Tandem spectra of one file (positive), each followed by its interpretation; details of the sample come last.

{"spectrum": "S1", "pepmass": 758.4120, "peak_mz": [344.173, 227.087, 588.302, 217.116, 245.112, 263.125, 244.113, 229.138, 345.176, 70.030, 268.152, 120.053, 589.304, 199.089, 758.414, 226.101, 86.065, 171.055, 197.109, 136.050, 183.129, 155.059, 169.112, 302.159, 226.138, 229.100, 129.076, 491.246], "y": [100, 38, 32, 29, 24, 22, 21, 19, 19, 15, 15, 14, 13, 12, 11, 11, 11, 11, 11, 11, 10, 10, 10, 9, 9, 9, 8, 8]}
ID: Low-mass fragments fit 136.050 C6H6N3O+. RT 3.2 min.

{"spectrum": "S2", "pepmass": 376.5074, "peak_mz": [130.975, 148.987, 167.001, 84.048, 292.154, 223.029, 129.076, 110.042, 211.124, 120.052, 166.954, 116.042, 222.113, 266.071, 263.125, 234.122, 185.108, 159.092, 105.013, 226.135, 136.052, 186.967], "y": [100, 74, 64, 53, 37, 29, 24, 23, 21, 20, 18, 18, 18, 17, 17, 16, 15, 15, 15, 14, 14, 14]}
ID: Reads as inorganic or metal-containing ion. A better scan would help confirm this. (p = 0.78). RT 4.3 min.

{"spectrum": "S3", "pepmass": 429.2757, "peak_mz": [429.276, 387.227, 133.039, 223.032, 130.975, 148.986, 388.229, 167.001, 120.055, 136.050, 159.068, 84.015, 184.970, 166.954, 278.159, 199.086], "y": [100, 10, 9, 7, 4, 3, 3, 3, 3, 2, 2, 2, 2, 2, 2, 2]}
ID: Neutral losses: C3H6 to 387.227. Low-mass fragments fit 133.039 C7H5N2O+. RT 4.5 min.

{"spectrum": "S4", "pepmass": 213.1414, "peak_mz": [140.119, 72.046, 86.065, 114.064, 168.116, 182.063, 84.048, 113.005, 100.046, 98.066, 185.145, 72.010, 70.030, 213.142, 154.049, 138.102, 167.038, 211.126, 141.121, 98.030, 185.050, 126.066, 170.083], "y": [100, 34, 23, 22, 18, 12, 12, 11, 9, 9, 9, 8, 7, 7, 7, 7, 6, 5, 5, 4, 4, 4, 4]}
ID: No annotation. RT 3.0 min.

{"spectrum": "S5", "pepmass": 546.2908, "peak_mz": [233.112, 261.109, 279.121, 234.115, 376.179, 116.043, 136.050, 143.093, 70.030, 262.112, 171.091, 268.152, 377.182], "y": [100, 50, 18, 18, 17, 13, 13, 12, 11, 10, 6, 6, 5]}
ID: Low-mass fragments fit 171.091 C11H11N2+, 136.050 C6H6N3O+. RT 2.7 min.

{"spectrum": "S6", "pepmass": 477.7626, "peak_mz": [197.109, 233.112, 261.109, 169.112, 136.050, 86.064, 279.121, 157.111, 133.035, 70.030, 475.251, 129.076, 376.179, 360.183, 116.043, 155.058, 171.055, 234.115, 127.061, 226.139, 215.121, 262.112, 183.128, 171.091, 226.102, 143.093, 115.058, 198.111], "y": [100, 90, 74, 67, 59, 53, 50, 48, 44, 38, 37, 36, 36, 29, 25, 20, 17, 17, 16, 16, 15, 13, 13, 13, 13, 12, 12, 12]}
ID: Low-mass fragments fit 171.091 C11H11N2+, 143.093 C5H11N4O+. RT 2.6 min.

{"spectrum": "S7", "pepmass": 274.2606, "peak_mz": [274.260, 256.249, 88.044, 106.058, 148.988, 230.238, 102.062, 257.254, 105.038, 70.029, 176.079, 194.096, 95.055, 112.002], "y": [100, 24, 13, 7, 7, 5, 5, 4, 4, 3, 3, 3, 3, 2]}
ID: Neutral losses: H2O to 256.249. Low-mass fragments fit 70.029 C3H4NO+. RT 4.2 min.

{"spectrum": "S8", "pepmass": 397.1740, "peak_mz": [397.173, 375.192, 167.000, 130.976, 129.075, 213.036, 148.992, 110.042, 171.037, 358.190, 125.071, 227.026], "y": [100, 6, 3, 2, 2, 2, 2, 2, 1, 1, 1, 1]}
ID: Best ion formula, uncertain: C20H26N2NaO5+. A better scan would help confirm this. RT 4.6 min.

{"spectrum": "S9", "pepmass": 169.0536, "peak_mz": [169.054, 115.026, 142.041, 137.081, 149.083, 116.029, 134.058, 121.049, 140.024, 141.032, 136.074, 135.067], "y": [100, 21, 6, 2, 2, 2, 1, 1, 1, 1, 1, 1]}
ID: Low-mass fragments fit 137.081 C5H13O4+, 121.049 C4H9O4+. RT 2.5 min.

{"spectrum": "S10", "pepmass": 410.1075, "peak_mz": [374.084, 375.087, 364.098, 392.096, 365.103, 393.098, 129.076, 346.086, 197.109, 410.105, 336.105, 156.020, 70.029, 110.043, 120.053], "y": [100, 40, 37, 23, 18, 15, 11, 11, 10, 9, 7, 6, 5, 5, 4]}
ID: Neutral losses: H2O to 392.096. Low-mass fragments fit 70.029 C3H4NO+. RT 4.4 min.

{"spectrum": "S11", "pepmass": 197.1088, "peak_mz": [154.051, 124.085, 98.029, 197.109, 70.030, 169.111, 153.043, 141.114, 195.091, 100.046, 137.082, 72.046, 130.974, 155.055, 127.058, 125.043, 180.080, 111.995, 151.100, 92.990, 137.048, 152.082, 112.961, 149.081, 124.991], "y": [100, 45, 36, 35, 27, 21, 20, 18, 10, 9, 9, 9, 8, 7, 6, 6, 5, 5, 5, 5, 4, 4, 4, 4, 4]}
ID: No annotation. RT 4.3 min.

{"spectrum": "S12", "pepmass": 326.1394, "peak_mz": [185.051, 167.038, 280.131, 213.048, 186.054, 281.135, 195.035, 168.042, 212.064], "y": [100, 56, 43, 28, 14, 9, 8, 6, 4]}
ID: Best ion formula, uncertain: C19H20NO4+. Much of the strong signal is not assigned to this ion. RT 4.6 min.

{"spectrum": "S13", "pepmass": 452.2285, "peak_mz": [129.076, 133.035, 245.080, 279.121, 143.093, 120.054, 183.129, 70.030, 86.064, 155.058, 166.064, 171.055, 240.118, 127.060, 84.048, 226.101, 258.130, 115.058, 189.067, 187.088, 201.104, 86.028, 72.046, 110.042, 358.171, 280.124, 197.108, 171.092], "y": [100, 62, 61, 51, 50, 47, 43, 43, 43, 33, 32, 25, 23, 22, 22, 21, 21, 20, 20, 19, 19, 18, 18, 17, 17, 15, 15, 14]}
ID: Low-mass fragments fit 171.092 C11H11N2+, 143.093 C5H11N4O+. RT 2.5 min.

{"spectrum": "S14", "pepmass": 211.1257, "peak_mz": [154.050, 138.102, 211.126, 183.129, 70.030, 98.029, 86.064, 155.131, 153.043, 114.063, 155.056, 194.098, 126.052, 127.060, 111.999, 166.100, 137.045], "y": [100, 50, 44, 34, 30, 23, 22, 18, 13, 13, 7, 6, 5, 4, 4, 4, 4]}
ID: Unassigned. RT 2.6 min.

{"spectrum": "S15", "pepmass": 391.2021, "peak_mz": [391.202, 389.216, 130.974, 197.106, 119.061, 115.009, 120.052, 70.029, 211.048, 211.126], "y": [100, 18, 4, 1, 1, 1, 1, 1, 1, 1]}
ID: Low-mass fragments fit 119.061 C7H7N2+, 70.029 C3H4NO+. RT 4.3 min.

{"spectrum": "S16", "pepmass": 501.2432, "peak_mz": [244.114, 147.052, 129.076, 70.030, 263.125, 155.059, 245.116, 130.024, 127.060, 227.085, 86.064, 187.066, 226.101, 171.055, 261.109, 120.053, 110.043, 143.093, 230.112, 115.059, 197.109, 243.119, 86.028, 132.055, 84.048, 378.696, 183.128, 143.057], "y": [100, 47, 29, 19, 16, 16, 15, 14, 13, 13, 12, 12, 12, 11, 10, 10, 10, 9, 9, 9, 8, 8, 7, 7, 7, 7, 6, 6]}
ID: Low-mass fragments fit 143.093 C5H11N4O+, 132.055 C7H6N3+. RT 2.5 min.

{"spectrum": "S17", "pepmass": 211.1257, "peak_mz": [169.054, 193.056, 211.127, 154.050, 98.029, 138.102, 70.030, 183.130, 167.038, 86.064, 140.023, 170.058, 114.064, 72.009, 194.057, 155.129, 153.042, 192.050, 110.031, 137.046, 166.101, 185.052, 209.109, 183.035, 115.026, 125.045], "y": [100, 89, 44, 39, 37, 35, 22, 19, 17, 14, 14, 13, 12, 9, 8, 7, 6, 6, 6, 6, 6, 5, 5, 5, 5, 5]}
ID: Neutral losses: CO to 183.130. RT 4.0 min.

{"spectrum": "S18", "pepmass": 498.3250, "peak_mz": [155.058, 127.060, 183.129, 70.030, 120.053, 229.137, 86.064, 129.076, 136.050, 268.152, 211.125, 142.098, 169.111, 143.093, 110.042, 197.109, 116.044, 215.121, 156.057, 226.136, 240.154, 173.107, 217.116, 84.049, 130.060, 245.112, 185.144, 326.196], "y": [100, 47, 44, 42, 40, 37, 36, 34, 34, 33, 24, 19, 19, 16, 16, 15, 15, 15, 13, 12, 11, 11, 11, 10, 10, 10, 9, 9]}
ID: Low-mass fragments fit 142.098 C6H12N3O+. RT 3.1 min.

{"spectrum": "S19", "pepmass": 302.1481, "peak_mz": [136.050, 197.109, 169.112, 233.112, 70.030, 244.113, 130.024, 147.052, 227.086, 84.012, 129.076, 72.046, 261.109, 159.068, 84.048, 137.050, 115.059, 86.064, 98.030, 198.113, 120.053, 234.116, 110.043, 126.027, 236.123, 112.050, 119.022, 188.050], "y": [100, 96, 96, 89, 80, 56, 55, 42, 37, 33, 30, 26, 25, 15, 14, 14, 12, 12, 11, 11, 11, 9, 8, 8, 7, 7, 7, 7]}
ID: Low-mass fragments fit 136.050 C6H6N3O+. RT 2.4 min.

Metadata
Source: Staphylococcus sp.
MS platform: impact HD
Study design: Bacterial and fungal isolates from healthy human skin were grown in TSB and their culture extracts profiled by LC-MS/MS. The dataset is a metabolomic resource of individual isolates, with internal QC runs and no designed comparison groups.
Extract: SPE HLB, 100% MeOH elution
Medium: TSB
Setting: human skin isolate
Material: culture extract of skin isolate
Data set: Human Skin Microbiome Isolates
Repository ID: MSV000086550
